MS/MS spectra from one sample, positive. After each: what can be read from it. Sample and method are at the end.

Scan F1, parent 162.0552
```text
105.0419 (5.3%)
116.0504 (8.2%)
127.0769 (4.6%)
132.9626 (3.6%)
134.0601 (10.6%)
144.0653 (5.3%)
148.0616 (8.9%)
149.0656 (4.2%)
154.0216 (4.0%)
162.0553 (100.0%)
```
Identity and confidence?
Likely formula C9H7NO2 ([M+H]+, ion C9H8NO2+). Retention 41 s.

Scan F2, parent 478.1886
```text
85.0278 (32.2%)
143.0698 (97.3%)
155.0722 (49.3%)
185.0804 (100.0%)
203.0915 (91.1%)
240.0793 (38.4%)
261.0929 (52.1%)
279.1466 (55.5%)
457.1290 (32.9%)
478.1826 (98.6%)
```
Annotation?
Fragments with one fitting formula: 143.0698 C7H11O3+, 85.0278 C4H5O2+. Retention 63 s.

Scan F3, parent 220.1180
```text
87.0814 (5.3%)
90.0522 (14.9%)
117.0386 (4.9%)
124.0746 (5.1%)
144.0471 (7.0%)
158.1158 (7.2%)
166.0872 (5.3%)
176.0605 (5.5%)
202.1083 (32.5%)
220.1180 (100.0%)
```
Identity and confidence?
Likely formula C9H17NO5 ([M+H]+, ion C9H18NO5+). Retention 66 s.

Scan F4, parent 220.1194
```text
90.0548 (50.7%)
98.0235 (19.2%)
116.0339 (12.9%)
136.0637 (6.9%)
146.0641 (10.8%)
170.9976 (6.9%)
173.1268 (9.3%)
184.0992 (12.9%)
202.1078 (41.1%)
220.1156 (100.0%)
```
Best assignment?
Precursor loses H2O to 202.1078. Fragments with one fitting formula: 116.0339 C4H6NO3+, 90.0548 C3H8NO2+. Retention 70 s.

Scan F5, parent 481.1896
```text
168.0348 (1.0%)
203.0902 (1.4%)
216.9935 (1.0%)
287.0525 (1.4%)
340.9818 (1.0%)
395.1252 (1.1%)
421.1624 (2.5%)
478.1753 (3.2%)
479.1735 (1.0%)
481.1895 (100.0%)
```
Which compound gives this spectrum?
Unassigned. Retention 76 s.

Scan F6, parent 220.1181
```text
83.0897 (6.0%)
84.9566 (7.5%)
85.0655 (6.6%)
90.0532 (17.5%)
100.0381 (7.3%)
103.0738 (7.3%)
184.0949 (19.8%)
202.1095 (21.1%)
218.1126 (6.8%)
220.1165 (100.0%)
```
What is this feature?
Likely formula C9H17NO5 ([M+H]+, ion C9H18NO5+). Retention 78 s.

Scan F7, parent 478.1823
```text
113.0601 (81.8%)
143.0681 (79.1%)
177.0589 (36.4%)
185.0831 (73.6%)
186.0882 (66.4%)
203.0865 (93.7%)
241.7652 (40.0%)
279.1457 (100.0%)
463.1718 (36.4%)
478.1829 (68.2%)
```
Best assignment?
Fragments with one fitting formula: 113.0601 C6H9O2+. Retention 83 s.

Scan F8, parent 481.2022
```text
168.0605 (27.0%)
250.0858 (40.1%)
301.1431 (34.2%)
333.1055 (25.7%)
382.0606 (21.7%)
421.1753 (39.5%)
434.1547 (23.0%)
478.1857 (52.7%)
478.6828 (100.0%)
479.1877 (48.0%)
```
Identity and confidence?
Not annotated. Retention 101 s.

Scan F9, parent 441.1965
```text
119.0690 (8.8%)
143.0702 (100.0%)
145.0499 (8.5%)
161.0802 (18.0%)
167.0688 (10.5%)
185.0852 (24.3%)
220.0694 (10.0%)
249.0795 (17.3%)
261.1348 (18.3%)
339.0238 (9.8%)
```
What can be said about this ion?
Fragments with one fitting formula: 143.0702 C7H11O3+. Retention 107 s.

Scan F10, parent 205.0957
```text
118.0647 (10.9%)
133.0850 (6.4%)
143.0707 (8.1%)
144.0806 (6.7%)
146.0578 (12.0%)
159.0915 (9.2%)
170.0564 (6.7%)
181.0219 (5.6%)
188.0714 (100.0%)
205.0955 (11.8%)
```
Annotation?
Fragments with one fitting formula: 159.0915 C10H11N2+, 144.0806 C10H10N+, 118.0647 C8H8N+. Retention 110 s.

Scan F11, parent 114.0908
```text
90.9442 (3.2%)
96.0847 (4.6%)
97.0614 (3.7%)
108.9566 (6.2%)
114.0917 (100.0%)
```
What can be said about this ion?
Ion formula probably C6H12NO+. A better scan would help confirm this. Retention 112 s.

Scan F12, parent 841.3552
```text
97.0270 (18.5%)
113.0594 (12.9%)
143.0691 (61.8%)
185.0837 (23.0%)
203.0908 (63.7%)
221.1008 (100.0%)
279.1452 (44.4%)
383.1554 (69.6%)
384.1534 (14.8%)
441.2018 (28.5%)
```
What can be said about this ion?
Fragments with one fitting formula: 113.0594 C6H9O2+. Retention 112 s.

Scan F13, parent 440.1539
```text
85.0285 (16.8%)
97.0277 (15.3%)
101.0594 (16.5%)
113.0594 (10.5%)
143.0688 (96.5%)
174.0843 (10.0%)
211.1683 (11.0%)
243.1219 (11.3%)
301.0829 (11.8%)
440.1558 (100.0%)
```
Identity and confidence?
Fragments with one fitting formula: 113.0594 C6H9O2+, 101.0594 C5H9O2+, 85.0285 C4H5O2+. Retention 113 s.

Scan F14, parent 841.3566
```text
113.0578 (9.5%)
143.0695 (68.9%) <C7H11O3+>
144.0696 (10.2%)
185.0828 (15.1%)
203.0918 (72.9%) <C9H15O5+>
221.1015 (100.0%) <C9H17O6+>
279.1447 (33.5%)
383.1581 (55.0%)
441.1949 (12.5%) <C18H33O12+>
545.2140 (8.9%)
```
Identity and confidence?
Likely formula C33H60O24 ([M+H]+, ion C33H61O24+). Retention 113 s.

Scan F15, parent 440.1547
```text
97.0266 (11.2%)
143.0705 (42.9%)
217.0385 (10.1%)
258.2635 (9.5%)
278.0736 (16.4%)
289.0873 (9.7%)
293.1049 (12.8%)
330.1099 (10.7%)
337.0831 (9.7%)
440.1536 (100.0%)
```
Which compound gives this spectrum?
Fragments with one fitting formula: 143.0705 C7H11O3+. Retention 114 s.

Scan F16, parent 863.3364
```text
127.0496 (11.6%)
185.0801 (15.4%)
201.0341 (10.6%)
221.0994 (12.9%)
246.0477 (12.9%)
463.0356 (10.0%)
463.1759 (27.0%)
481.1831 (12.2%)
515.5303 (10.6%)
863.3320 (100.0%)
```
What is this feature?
Ion formula probably C33H60NaO24+. Another ion of the same compound would help confirm this. Retention 115 s.

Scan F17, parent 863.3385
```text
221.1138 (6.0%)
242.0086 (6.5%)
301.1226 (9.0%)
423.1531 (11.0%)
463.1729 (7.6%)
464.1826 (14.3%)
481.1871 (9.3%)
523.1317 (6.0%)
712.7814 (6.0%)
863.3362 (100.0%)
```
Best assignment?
Ion formula probably C33H60NaO24+. Another ion of the same compound would help confirm this. Retention 115 s.

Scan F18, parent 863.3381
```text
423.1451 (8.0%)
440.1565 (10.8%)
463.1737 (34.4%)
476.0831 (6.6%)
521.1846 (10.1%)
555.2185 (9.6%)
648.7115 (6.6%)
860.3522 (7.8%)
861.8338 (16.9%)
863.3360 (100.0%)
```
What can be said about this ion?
Ion formula probably C33H60NaO24+. Another ion of the same compound would help confirm this. Retention 116 s.

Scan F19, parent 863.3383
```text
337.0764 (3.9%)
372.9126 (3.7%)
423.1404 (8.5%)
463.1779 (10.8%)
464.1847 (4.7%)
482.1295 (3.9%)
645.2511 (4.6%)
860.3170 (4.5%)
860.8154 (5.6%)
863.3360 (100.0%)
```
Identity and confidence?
Ion formula probably C33H60NaO24+. Another ion of the same compound would help confirm this. Retention 117 s.

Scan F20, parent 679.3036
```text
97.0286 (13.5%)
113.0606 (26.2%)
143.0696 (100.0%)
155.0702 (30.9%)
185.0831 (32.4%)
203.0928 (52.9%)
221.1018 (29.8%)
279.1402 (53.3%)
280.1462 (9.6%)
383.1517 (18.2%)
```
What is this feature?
Fragments with one fitting formula: 155.0702 C8H11O3+, 97.0286 C5H5O2+. Retention 118 s.

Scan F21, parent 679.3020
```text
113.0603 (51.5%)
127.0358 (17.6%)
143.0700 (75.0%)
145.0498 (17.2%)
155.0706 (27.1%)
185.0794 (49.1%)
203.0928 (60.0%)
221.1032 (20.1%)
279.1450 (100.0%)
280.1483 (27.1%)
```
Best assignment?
Fragments with one fitting formula: 143.0700 C7H11O3+. Retention 119 s.

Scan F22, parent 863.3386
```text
203.0882 (6.9%) <C7H16NaO5+>
423.1502 (8.2%) <C17H27O12+>
440.1520 (5.4%)
440.6640 (8.4%)
463.1805 (31.4%) <C20H31O12+>
643.2401 (6.3%)
645.2529 (6.6%) <C24H46NaO18+>
803.3187 (5.4%) <C33H55O22+ (H5NaO2 lost)>
845.3297 (6.8%)
863.3327 (100.0%) <precursor>
```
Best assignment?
Ion formula probably C33H60NaO24+. Another ion of the same compound would help confirm this. Retention 119 s.

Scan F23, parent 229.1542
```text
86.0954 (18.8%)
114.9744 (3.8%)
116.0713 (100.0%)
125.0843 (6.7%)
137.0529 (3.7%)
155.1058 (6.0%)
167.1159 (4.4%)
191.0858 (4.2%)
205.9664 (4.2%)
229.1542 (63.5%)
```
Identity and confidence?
Composition C11H21N2O3+; not identified further. A better scan would help confirm this. Retention 119 s.

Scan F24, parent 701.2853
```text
97.0285 (6.3%) <C5H5O2+>
113.0586 (3.3%) <C6H9O2+>
278.0976 (3.4%)
363.1183 (4.0%)
421.1667 (4.4%) <C16H30NaO11+>
440.1611 (3.3%)
463.1775 (5.0%) <C18H32NaO12+>
464.1969 (3.3%)
481.1882 (19.7%)
701.2838 (100.0%) <precursor>
```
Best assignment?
Likely formula C27H50O19 ([M+Na]+, ion C27H50NaO19+). Another ion of the same compound would help confirm this. Retention 120 s.

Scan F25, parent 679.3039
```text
85.0273 (14.1%) <C4H5O2+>
97.0263 (24.8%)
113.0592 (35.2%) <C6H9O2+>
143.0694 (98.2%) <C7H11O3+>
144.0725 (13.3%)
185.0803 (52.2%) <C9H13O4+>
203.0920 (100.0%)
221.1024 (54.3%)
279.1436 (100.0%) <C12H23O7+>
280.1449 (21.4%)
```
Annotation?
Likely formula C27H50O19 ([M+H]+, ion C27H51O19+). Retention 120 s.

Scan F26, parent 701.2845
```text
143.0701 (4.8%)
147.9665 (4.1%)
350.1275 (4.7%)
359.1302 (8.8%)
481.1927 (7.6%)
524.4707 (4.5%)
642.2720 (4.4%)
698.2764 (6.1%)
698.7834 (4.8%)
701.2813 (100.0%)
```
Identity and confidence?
Ion formula probably C27H50NaO19+. Another ion of the same compound would help confirm this. Retention 121 s.

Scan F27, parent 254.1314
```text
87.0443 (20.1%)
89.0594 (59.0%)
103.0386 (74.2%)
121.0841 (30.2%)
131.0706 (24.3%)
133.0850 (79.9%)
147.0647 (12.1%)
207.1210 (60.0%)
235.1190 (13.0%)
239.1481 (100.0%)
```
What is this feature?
Probably not a sample metabolite as such: magnesium adduct ion, MgC8H21N3O3Na+. Retention 122 s.

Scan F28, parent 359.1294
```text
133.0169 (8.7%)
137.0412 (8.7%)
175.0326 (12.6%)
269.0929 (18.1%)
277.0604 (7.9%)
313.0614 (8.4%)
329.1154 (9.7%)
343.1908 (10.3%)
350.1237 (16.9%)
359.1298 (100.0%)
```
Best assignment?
Unassigned. Retention 122 s.

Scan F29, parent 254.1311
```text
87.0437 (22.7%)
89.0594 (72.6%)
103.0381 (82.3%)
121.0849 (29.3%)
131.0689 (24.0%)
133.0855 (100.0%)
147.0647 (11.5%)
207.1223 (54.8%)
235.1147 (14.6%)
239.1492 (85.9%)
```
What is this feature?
Unknown. Retention 123 s.

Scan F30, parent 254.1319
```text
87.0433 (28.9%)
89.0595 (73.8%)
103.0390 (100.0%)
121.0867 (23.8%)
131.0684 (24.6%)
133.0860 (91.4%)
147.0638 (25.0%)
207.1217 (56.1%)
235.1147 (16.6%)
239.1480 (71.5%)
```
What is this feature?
Fragments with one fitting formula: 87.0433 C4H7O2+. Retention 125 s.

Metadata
Source: Homo sapiens
MS platform: maXis impact HD
Study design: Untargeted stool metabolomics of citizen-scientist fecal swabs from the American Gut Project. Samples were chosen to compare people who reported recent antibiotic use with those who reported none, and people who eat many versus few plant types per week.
Extract: 90% ethanol-water
Material: stool (fecal swab)
Method: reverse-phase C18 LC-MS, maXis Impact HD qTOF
Data set: American Gut Phase 1 - Metabolomics
Accession: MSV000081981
